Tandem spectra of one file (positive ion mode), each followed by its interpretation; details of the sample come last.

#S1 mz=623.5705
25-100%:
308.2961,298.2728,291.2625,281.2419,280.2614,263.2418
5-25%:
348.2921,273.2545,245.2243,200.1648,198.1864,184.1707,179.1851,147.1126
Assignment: Low-mass fragments fit 147.1126 C6H15N2O2+. Retention 445 s.

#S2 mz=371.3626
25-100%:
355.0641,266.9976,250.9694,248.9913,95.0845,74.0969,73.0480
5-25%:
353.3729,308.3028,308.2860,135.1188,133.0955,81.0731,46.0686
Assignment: Reads as siloxane background ion. Estimated probability 0.95. Retention 446 s.

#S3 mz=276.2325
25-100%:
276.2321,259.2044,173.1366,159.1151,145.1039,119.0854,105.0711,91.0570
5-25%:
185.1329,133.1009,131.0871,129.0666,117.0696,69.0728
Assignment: The ion is C18H30NO+. This scan alone may not settle the call. Retention 446 s.

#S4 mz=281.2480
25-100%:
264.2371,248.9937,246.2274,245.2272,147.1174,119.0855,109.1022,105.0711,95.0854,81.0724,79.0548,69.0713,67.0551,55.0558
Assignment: The ion is C18H33O2+. Retention 446 s.

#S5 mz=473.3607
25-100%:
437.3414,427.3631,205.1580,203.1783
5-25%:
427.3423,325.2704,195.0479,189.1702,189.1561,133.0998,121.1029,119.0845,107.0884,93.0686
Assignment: Ion C30H49O4+, likely [M+H]+ of C30H48O4; structure open. Retention 446 s.

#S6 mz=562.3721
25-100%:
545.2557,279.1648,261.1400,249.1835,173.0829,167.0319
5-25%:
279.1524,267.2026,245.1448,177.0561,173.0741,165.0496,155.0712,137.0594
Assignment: The ion is C32H52NO7+. This scan alone may not settle the call. Much of the strong signal is not assigned to this ion. Retention 448 s.

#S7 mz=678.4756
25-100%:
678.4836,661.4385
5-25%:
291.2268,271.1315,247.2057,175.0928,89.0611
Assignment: Ion formula probably C35H68NO11+. Retention 448 s.

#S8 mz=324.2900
25-100%:
324.2914 [C20H38NO2+ (precursor)],307.2613,109.1017 [C8H13+],95.0861 [C7H11+],81.0703 [C6H9+],67.0556 [C5H7+]
5-25%:
306.2762,289.2525 [C20H33O+ (loss of H2O + NH3)],123.1170 [C9H15+],121.1014 [C9H13+],107.0841,99.0808 [C6H11O+],79.0558,71.0862 [C5H11+]
Assignment: The ion is C20H38NO2+. Estimated probability 1.00. Retention 449 s.

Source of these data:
Source given for the study: unidentified soil organisms
Mass spectrometer: TripleTOF 5600
Study design: Untargeted metabolomics of soil samples was used to study how soil metabolites change under different nitrogen deposition conditions.
Method: positive mode, TripleTOF 5600
Material: soil
Title: Nitrogen deposition soil samples
